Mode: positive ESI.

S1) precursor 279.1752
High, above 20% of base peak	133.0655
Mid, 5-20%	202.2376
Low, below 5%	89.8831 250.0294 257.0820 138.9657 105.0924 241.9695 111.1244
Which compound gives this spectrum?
Best ion formula, uncertain: C20H23O+. A better scan would help confirm this. Estimated probability 0.82. Observed at 1710 s.

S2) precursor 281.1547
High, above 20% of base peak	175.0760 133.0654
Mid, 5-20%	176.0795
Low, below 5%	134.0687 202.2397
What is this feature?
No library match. Candidate ion formulas, none certain: C19H21O2+ (score 0.86, explains 40%). Observed at 1774 s.

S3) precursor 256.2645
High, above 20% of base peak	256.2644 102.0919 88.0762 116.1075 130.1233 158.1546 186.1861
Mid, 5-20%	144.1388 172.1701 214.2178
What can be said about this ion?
Likely amylamine-C11:0, CCCCCCCCCCC(=O)NCCCCC or a close isomer (C16H33NO, [M+H]+). Class: Fatty Acyls. Estimated probability 0.71. Observed at 1782 s.

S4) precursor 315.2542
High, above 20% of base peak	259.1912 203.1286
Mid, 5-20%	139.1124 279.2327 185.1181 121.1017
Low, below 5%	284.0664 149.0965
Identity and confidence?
Peaks explained: 279.2327 C18H31O2+, 259.1912 C14H27O4+, 203.1286 C10H19O4+, 185.1181 C10H17O3+, 139.1124 C9H15O+, 121.1017 C9H13+. Likely Dibutyl sebacate, CCCCOC(=O)CCCCCCCCC(=O)OCCCC (C18H34O4, [M+H]+). Class: Fatty Acyls. Estimated probability 0.84. Observed at 1783 s.
Chance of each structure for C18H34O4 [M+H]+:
Dibutyl sebacate, CCCCOC(=O)CCCCCCCCC(=O)OCCCC: 0.84
not listed: 0.16

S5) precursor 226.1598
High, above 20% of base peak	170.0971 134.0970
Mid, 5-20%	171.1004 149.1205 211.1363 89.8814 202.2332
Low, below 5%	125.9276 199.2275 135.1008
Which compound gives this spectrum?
Best ion formula, uncertain: C16H20N+. A better scan would help confirm this. Estimated probability 0.87. Observed at 1814 s.

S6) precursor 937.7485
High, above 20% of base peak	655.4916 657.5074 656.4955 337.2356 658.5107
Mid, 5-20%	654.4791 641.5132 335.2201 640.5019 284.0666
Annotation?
Best ion formula, uncertain: C57H102NaO8+. Observed at 1945 s.

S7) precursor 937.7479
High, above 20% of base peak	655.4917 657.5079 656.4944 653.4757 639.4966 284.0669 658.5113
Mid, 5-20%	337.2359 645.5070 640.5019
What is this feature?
Best ion formula, uncertain: C57H102NaO8+. Observed at 1970 s.

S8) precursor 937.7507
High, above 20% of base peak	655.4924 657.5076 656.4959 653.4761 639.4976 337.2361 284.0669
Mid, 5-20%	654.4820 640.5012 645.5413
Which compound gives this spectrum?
Best ion formula, uncertain: C57H102NaO8+. Observed at 2019 s.

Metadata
Organism: Pseudonocardia
Strain: KRD181
Study: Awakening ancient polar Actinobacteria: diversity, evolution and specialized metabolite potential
